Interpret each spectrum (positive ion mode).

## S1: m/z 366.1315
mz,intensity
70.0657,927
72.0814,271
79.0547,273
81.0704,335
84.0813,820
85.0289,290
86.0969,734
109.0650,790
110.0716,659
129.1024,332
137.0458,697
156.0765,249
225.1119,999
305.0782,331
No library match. No formula scored well. Fragments with one fitting formula: 156.0765 C6H10N3O2+, 110.0716 C5H8N3+, 86.0969 C5H12N+, 85.0289 C4H5O2+, 84.0813 C5H10N+, 81.0704 C6H9+, 79.0547 C6H7+, 72.0814 C4H10N+, 70.0657 C4H8N+. tR 2.0 min.

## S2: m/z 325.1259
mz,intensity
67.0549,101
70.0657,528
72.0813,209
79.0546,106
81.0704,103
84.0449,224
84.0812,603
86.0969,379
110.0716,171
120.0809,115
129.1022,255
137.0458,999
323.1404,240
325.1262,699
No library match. Candidate ion formulas, none certain: C12H17N6O5+ (91% of fragment height). Fragments with one fitting formula: 120.0809 C8H10N+, 110.0716 C5H8N3+, 86.0969 C5H12N+, 84.0812 C5H10N+, 84.0449 C4H6NO+, 81.0704 C6H9+, 79.0546 C6H7+, 72.0813 C4H10N+, 70.0657 C4H8N+, 67.0549 C5H7+. tR 2.0 min.

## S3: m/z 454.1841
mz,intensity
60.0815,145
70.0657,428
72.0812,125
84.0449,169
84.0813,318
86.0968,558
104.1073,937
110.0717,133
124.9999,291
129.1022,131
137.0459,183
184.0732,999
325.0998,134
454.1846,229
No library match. No formula scored well. Fragments with one fitting formula: 104.1073 C5H14NO+, 86.0968 C5H12N+, 84.0813 C5H10N+, 84.0449 C4H6NO+, 72.0812 C4H10N+, 70.0657 C4H8N+, 60.0815 C3H10N+. tR 2.0 min.

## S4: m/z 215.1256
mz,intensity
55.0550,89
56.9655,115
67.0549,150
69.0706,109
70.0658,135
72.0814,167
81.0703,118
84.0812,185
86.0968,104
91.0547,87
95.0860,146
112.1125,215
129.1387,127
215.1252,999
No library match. No formula scored well. Fragments with one fitting formula: 112.1125 C7H14N+, 86.0968 C5H12N+, 84.0812 C5H10N+, 72.0814 C4H10N+, 70.0658 C4H8N+. tR 2.0 min.

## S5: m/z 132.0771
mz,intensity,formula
84.0448,57,
86.0969,395,
87.0557,43,C3H7N2O+ (loss of CH3NO)
89.9403,50,
90.0553,999,C3H8NO2+ (loss of CH2N2)
99.0036,51,
122.0194,119,
132.0768,587,C4H10N3O2+ precursor
[M+H]+ of C4H9N3O2, probably Creatine, CN(CC(=O)O)C(=N)N. Likely class: Carboxylic acids and derivatives. Estimated probability 0.81. tR 2.0 min.
Possible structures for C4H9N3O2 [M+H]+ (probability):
- Creatine, CN(CC(=O)O)C(=N)N 0.81
- something else 0.19

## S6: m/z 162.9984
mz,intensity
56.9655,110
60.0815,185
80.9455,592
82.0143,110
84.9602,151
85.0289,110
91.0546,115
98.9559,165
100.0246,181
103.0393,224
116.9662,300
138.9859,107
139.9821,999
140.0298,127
Reads as inorganic or metal-containing ion. Estimated probability 0.80. tR 2.1 min.

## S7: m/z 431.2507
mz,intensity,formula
70.0657,999,C4H8N+
74.0606,794,C3H8NO+
84.0449,127,C4H6NO+
84.0812,187,C5H10N+
86.0969,487,C5H12N+
98.0604,190,C5H8NO+
104.1073,149,C5H14NO+
132.1020,249,C6H14NO2+
171.1127,178,C8H15N2O2+
199.1077,212,C9H15N2O3+
233.1493,130,C10H21N2O4+
300.1549,242,C13H22N3O5+
318.1655,350,C13H24N3O6+
431.2498,255,C19H35N4O7+ precursor
Ion C19H35N4O7+, likely [M+H]+ of C19H34N4O7; structure open. Estimated probability 0.89. tR 2.1 min.
Possible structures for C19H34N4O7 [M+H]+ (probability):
- CCC(C)C(NC(=O)C(NC(=O)C1CCCN1C(=O)C(N)C(C)O)C(C)O)C(=O)O (in silico) 0.07
- CC(C)CC(NC(=O)C(NC(=O)C1CCCN1C(=O)C(N)C(C)O)C(C)O)C(=O)O (in silico) 0.06
- something else 0.87

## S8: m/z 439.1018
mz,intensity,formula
70.0657,611,C4H8N+
72.0814,206,C4H10N+
81.0340,244,C5H5O+
84.0449,188,C4H6NO+
84.0813,425,C5H10N+
86.0969,389,C5H12N+
104.1073,352,C5H14NO+
110.0715,416,C5H8N3+
129.1022,195,C6H13N2O+
136.0617,193,C4H10NO4+
137.0459,275,C5H5N4O+
184.0732,289,
437.2275,210,
439.1010,999,C17H20N4O8P+ precursor
Best ion formula, uncertain: C17H20N4O8P+. Estimated probability 0.62. tR 2.1 min.
Possible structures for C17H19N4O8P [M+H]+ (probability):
- Cc1cc2nc3c(O)nc(=O)nc-3n(CC(O)C(O)C3COP(=O)(O)O3)c2cc1C 0.48
- something else 0.52

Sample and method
Organism: Mus musculus
Mass spectrometer: Q Exactive
Method: C8 column, positive mode, Q Exactive
Material: heart slices
Extract: methanol-water (1:1)
Latitude and longitude as deposited: 35.19 N, 97.44 W
Dataset: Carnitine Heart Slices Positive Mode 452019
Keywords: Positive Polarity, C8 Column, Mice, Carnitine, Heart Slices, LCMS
